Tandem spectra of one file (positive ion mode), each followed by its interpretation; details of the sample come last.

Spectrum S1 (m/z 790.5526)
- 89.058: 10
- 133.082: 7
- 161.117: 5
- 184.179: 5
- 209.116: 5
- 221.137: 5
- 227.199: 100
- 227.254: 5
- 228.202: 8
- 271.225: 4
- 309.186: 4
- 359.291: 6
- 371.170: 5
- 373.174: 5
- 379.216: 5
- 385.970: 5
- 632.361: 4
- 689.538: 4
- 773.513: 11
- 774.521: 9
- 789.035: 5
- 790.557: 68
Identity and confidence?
Ion formula probably C38H80NO15+. The call may need more than this one scan. Retention 388 s.
Structure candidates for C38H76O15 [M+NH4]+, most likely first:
CCCCCCCCCCCC(=O)OCCOCCOCCOCCOCCOCCOCCOCCOCCOCCOCCOCCOCCO, p=45%
something else, p=55%
Assigned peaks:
790.557: C38H80NO15+ (precursor)
774.521: C37H76NO15+ (loss of CH4)
371.170: C18H27O8+
359.291: C24H39O2+
309.186: C21H25O2+
271.225: C16H31O3+
227.199: C14H27O2+
221.137: C10H21O5+
209.116: C12H17O3+
161.117: C8H17O3+

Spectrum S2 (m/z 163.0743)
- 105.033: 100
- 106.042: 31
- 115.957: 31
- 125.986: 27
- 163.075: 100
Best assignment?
The ion is C10H11O2+. This scan alone may not settle the call. Retention 377 s.
Structure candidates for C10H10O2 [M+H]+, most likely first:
Benzoylacetone, CC(=O)CC(=O)c1ccccc1, p=40%
Allyl benzoate, C=CCOC(=O)c1ccccc1, p=11%
something else, p=49%
Assigned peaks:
163.075: C10H11O2+ (precursor)
105.033: C7H5O+ (loss of C3H6O)

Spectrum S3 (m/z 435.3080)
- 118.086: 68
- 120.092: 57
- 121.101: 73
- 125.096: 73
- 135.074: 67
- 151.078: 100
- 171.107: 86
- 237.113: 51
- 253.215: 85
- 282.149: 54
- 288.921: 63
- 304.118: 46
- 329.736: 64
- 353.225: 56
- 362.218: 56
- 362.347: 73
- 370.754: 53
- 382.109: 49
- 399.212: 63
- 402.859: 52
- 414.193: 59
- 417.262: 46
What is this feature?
Small ions: 121.101 C9H13+, 118.086 C5H12NO2+. Retention 328 s.

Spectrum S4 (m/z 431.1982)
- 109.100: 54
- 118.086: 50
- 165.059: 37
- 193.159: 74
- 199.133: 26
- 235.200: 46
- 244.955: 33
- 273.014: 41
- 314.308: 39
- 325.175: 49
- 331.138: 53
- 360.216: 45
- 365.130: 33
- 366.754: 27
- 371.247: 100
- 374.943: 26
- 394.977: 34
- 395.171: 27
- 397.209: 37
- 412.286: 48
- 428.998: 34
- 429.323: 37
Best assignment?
Precursor loses H2S to 397.209. Small ions: 118.086 C5H12NO2+. Retention 317 s.

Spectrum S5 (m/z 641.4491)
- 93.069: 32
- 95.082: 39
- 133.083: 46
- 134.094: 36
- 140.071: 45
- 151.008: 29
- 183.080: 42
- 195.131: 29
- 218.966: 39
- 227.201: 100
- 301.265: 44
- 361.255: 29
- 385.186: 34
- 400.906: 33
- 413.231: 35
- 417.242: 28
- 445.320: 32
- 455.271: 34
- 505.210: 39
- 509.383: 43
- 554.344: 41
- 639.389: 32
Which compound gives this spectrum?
Ion formula probably C32H65O12+. Another ion of the same compound would help confirm this. Much of the strong signal is not assigned to this ion. Retention 391 s.

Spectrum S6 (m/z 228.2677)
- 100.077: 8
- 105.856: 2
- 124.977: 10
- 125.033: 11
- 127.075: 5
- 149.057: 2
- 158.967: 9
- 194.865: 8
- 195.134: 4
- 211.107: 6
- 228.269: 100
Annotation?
Ion formula probably C15H34N+. This scan alone may not settle the call. Retention 315 s.

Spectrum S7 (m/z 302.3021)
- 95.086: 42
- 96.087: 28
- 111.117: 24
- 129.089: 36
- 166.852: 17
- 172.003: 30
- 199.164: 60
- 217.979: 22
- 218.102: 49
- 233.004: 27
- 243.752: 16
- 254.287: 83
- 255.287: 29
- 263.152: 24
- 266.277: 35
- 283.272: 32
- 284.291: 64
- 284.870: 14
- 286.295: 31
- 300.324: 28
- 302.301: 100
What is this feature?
Precursor loses H2O to 284.291. Small ions: 95.086 C7H11+. Retention 350 s.

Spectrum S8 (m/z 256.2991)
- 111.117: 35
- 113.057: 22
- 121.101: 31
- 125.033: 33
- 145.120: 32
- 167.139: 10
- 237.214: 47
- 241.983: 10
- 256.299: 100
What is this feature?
Not annotated. Retention 357 s.

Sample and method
Source: Homo sapiens
Instrument: maXis
Study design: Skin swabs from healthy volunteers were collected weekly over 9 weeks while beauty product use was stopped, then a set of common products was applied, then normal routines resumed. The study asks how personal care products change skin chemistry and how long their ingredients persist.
Clinical group: healthy
Time: week 0.5
Treatment: personal products before study
Material: skin swab, Arm
Method: C18 positive ESI, maXis Q-TOF
Study: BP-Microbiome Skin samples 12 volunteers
